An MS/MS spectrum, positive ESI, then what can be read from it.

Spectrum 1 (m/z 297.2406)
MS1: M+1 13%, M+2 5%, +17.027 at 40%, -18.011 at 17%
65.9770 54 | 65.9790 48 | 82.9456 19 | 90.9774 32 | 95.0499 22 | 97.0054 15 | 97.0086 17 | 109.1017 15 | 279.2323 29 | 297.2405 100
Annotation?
The ion is C16H34NaO3+. Another ion of the same compound would help confirm this. RT = 214 s Energy setting: 27.5.

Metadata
Sample origin: Homo sapiens
Instrument: Thermo Q Exactive Orbitrap
Material: Adipocyte spheroids
Time: day 0
Strain: TERT-hWA
Method: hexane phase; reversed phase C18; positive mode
Extract: hexane phase
Treatment: adipogenic differentiation cocktail
Title: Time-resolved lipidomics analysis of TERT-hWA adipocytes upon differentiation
